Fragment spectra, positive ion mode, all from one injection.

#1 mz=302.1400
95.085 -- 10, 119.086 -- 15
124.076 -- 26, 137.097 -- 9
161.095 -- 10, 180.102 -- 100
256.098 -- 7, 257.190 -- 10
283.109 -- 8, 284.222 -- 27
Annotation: Low-mass fragments fit 137.097 C9H13O+, 119.086 C9H11+, 95.085 C7H11+. Tentative formulas, best first: C17H20NO4+ 0.17. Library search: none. RT = 3.1 min

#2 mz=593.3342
82.948 -- 5, 100.131 -- 5
115.876 -- 6, 178.196 -- 7
180.102 -- 100 "C10H14NO2+", 301.153 -- 11 "C14H23NO6+•"
303.170 -- 69 "C17H23N2O3+", 304.175 -- 6
344.174 -- 10 "C19H24N2O4+•"
Annotation: Tentatively Urobilinogen, CCC1=C(C)C(Cc2[nH]c(Cc3[nH]c(CC4NC(=O)C(C)=C4CC)c(C)c3CCC(=O)O)c(CCC(=O)O)c2C)NC1=O or a related isomer (C33H44N4O6, [M+H]+). Likely class: Tetrapyrroles and derivatives. Confidence 0.51. RT = 5.3 min.
Candidates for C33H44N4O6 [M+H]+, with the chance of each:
0.36 Urobilinogen, CCC1=C(C)C(Cc2[nH]c(Cc3[nH]c(CC4NC(=O)C(C)=C4CC)c(C)c3CCC(=O)O)c(CCC(=O)O)c2C)NC1=O
0.06 CCC1=C(C)C(Cc2[nH]c(Cc3[nH]c(CC4NC(=O)C(CC)=C4C)c(C)c3CCC(=O)O)c(CCC(=O)O)c2C)NC1=O
0.58 none of these

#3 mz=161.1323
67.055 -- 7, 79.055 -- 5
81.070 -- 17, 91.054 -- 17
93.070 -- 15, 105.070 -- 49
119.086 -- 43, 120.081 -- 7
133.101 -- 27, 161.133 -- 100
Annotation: Neutral losses: C2H4 to 133.101, C3H6 to 119.086, C4H8 to 105.070, C5H8 to 93.070. Tentative formulas, best first: C12H17+ 0.83. Under C12H17+: fragments: 133.101 C10H13+, 119.086 C9H11+, 105.070 C8H9+, 93.070 C7H9+, 91.054 C7H7+, 81.070 C6H9+, 79.055 C6H7+, 67.055 C5H7+. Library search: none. RT = 5.1 min

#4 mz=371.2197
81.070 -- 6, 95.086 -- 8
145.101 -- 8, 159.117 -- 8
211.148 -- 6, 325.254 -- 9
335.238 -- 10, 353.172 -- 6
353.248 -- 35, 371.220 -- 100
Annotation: Ion formula probably C21H32NaO4+. This ion alone may not settle the call. RT = 4.0 min

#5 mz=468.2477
136.076 -- 8 "C8H10NO+", 164.071 -- 52 "C9H10NO2+"
180.102 -- 17 "C10H14NO2+", 285.160 -- 10 "C17H21N2O2+ (C7H14NNaO3 lost)"
343.166 -- 92, 344.173 -- 100 "C19H24N2O4+•"
345.178 -- 5, 411.440 -- 5
433.507 -- 5, 468.250 -- 33 "precursor"
Annotation: Ion formula probably C24H35N3NaO5+. This ion alone may not settle the call. Confidence 0.75. RT = 5.1 min

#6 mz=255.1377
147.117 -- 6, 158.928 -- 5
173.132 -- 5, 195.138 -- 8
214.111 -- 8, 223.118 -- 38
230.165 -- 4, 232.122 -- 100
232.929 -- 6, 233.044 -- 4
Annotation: Low-mass fragments fit 173.132 C13H17+, 147.117 C11H15+. No formula scored well. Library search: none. RT = 5.5 min

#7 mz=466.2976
75.027 -- 100 "C3H7S+", 81.070 -- 6 "C6H9+"
92.053 -- 23 "C3H10NS+", 95.086 -- 5 "C7H11+"
107.086 -- 3, 126.022 -- 12 "C2H8NO3S+"
147.117 -- 4 "C11H15+", 159.117 -- 3
339.270 -- 4, 418.335 -- 4
Annotation: Ion formula probably C26H44NO4S+. Confidence 0.62. RT = 5.3 min

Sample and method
Species: Rattus norvegicus
MS platform: Q Exactive
Preparation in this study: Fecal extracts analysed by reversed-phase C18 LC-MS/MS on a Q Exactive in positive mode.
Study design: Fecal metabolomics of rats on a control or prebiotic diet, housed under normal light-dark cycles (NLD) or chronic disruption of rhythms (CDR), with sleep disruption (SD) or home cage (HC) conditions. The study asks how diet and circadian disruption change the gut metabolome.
Material: feces
Treatment: control diet
Setting: chronic disruption of rhythms
Title: ONR Primary - Rat - fecal
